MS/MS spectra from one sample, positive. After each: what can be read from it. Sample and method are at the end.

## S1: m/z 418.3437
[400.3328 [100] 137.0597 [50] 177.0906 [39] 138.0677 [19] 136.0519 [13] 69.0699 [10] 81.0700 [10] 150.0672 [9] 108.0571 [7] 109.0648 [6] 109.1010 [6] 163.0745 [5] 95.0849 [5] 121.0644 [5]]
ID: Losses from the precursor: H2O to 400.3328. Tentative formulas, best first: C25H44N3O2+, score 0.65. If right, neutral C25H43N3O2, [M+H]+. Under C25H44N3O2+: main product ions: 400.3328 C25H42N3O+, 177.0906 C11H13O2+, 163.0745 C10H11O2+, 137.0597 C8H9O2+, 121.0644 C8H9O+, 109.1010 C8H13+, 109.0648 C7H9O+, 95.0849 C7H11+, 81.0700 C6H9+, 69.0699 C5H9+. RT 527 s.

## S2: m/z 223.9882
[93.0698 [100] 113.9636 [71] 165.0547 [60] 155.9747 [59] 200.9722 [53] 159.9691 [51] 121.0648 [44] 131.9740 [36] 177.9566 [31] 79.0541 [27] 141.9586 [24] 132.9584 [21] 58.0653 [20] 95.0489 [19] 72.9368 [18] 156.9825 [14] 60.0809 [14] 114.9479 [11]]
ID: Likely inorganic or metal-containing ion. RT 540 s.

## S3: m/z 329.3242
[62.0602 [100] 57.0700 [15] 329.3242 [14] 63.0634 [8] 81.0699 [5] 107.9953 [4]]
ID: [M+H]+ of C20H41NO2; a weak lead is NAE 18:0, CCCCCCCCCCCCCCCCCC(=O)NCCO or something close to it. What was isolated is the M+1 isotope of that ion. RT 530 s.

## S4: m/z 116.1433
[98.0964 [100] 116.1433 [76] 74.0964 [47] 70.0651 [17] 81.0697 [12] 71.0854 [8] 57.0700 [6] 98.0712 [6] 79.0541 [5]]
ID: The ion is C7H18N+. A better scan would help confirm this. RT 550 s.

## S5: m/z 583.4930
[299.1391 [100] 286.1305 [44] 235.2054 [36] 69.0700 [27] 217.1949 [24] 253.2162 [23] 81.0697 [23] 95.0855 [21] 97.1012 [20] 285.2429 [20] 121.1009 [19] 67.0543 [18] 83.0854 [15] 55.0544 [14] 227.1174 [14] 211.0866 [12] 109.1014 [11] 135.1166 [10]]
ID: Small ions: 135.1166 C10H15+, 121.1009 C9H13+, 109.1014 C8H13+, 97.1012 C7H13+, 95.0855 C7H11+, 83.0854 C6H11+, 81.0697 C6H9+, 69.0700 C5H9+, 67.0543 C5H7+, 55.0544 C4H7+. RT 548 s.

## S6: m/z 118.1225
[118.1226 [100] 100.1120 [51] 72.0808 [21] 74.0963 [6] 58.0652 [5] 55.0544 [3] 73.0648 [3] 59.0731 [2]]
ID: Likely N,N-Diethylethanolamine, CCN(CC)CCO (C6H15NO, [M+H]+). RT 553 s.
Chance of each structure for C6H15NO [M+H]+: N,N-Diethylethanolamine, CCN(CC)CCO (89%); not listed (11%)
Annotated peaks: 55.0544 C4H7+ (C2H9NO lost); 58.0652 C3H8N+ (C3H8O lost); 72.0808 C4H10N+ (C2H6O lost); 73.0648 C4H9O+ (C2H7N lost); 74.0963 C4H12N+ (C2H4O lost); 100.1120 C6H14N+ (H2O lost); 118.1226 precursor

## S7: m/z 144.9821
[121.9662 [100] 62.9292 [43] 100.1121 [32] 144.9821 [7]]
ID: Likely inorganic or metal-containing ion. RT 568 s.

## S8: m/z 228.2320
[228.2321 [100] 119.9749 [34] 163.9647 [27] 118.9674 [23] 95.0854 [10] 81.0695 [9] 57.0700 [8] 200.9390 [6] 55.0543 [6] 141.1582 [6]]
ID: Tentative composition C14H30NO+. A better scan would help confirm this. RT 530 s.

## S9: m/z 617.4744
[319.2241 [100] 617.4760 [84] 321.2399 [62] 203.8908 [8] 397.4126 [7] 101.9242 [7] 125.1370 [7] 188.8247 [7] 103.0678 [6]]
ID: Tentative composition C36H66NaO6+. RT 531 s.
Annotated peaks: 319.2241 C18H32NaO3+; 321.2399 C18H34NaO3+; 617.4760 precursor

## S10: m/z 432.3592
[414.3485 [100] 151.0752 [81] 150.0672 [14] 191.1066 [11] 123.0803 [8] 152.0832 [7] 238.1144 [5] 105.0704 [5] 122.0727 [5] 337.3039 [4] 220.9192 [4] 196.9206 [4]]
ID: Losses from the precursor: H2O to 414.3485. Tentative formulas, best first: C26H46N3O2+, score 0.73. If right, neutral C26H45N3O2, [M+H]+. Under C26H46N3O2+: fragments: 414.3485 C26H44N3O+, 191.1066 C12H15O2+, 151.0752 C9H11O2+, 123.0803 C8H11O+, 105.0704 C8H9+. RT 540 s.

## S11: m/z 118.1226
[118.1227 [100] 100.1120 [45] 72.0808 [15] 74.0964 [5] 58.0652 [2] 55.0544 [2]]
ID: Likely N,N-Diethylethanolamine, CCN(CC)CCO (C6H15NO, [M+H]+). Class: Organonitrogen compounds. RT 596 s.
Chance of each structure for C6H15NO [M+H]+: N,N-Diethylethanolamine, CCN(CC)CCO (89%); not listed (11%)
Annotated peaks: 55.0544 C4H7+ (C2H9NO lost); 58.0652 C3H8N+ (C3H8O lost); 72.0808 C4H10N+ (C2H6O lost); 74.0964 C4H12N+ (C2H4O lost); 100.1120 C6H14N+ (H2O lost); 118.1227 precursor

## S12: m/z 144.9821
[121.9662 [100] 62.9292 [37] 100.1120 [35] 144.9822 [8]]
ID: Likely inorganic or metal-containing ion. RT 545 s.

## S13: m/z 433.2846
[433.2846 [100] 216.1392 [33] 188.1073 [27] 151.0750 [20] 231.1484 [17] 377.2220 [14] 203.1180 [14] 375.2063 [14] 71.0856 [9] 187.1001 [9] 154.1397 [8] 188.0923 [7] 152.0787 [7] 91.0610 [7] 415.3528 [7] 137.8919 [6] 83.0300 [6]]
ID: The ion is C28H37N2O2+. Class: Quinolines and derivatives. RT 543 s.
Annotated peaks: 71.0856 C5H11+; 151.0750 C9H11O2+; 187.1001 C12H13NO+•; 188.1073 C12H14NO+; 203.1180 C12H15N2O+; 231.1484 C14H19N2O+; 375.2063 C24H27N2O2+ (C4H10 lost); 377.2220 C24H29N2O2+ (C4H8 lost); 433.2846 precursor

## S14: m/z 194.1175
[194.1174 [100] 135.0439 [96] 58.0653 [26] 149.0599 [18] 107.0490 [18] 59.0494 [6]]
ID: [M]+ of C11H16NO2; best candidate, uncertain: (4-carboxyphenyl)methyl-trimethylazanium, C[N+](C)(C)Cc1ccc(C(=O)O)cc1. RT 529 s.
Chance of each structure for C11H16NO2 [M]+: (4-carboxyphenyl)methyl-trimethylazanium, C[N+](C)(C)Cc1ccc(C(=O)O)cc1 (56%); (3-carboxyphenyl)methyl-trimethylazanium, C[N+](C)(C)Cc1cccc(C(=O)O)c1 (6%); not listed (38%)
Annotated peaks: 58.0653 C3H8N+ (C8H8O2 lost); 59.0494 C3H7O+ (C8H9NO lost); 107.0490 C7H7O+ (C4H9NO lost); 135.0439 C8H7O2+ (C3H9N lost); 149.0599 C9H9O2+ (C2H7N lost); 194.1174 precursor

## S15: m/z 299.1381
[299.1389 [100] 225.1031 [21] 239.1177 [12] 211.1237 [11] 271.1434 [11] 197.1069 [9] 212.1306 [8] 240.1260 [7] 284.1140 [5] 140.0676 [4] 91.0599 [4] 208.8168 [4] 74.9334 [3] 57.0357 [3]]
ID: Ion C17H19N2O3+, likely [M+H]+ of C17H18N2O3; structure open. RT 545 s.
Annotated peaks: 197.1069 C13H13N2+ (C4H6O3 lost); 211.1237 C14H15N2+ (C3H4O3 lost); 212.1306 C14H16N2+•; 225.1031 C14H13N2O+ (C3H6O2 lost); 239.1177 C15H15N2O+ (C2H4O2 lost); 240.1260 C15H16N2O+•; 271.1434 C16H19N2O2+ (CO lost); 299.1389 precursor

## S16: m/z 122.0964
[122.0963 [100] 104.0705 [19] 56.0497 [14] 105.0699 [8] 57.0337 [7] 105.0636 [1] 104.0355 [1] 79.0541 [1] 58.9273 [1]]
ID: The ion is C8H12N+. RT 540 s.

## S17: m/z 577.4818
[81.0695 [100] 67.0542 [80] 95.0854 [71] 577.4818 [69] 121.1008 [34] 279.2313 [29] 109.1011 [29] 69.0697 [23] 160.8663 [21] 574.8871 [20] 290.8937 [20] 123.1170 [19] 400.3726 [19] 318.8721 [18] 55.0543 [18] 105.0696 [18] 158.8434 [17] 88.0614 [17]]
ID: The ion is C36H65O5+. A better scan would help confirm this. RT 542 s.
Annotated peaks: 55.0543 C4H7+; 67.0542 C5H7+; 69.0697 C5H9+; 81.0695 C6H9+; 95.0854 C7H11+; 105.0696 C8H9+; 109.1011 C8H13+; 121.1008 C9H13+; 123.1170 C9H15+; 279.2313 C18H31O2+; 577.4818 precursor

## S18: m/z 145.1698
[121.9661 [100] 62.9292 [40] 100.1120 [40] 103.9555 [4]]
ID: Ion C8H21N2+, likely [M+H]+ of C8H20N2; structure open. Some main peaks are unassigned, so the spectrum may be mixed. RT 530 s.

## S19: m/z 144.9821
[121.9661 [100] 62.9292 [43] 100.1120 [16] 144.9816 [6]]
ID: Likely inorganic or metal-containing ion. RT 594 s.

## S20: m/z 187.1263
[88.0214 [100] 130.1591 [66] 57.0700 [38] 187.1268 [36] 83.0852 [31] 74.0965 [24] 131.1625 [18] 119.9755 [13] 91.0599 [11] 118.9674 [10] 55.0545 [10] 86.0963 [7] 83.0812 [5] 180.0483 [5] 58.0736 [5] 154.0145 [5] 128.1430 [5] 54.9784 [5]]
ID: [M+H]+ of C9H18N2S; best candidate, uncertain: 3-cyclohexyl-1,1-dimethylthiourea, CN(C)C(=S)NC1CCCCC1. A better scan would help confirm this. RT 533 s.
Chance of each structure for C9H18N2S [M+H]+: 3-cyclohexyl-1,1-dimethylthiourea, CN(C)C(=S)NC1CCCCC1 (69%); not listed (31%)
Annotated peaks: 55.0545 C4H7+ (C5H12N2S lost); 57.0700 C4H9+ (C5H10N2S lost); 74.0965 C4H12N+ (C5H7NS lost); 83.0852 C6H11+ (C3H8N2S lost); 86.0963 C5H12N+ (C4H7NS lost); 88.0214 C3H6NS+ (C6H13N lost); 128.1430 C8H18N+ (CHNS lost); 187.1268 precursor

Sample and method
Organism or sample type: Mus musculus
Mass spectrometer: Q Exactive
Preparation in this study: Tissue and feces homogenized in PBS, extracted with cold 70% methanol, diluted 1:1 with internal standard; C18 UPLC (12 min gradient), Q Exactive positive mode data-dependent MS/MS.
This injection: extract: 70% methanol; material: feces; genotype: Baat knockout
Project: BAAT knockout mouse metabolome
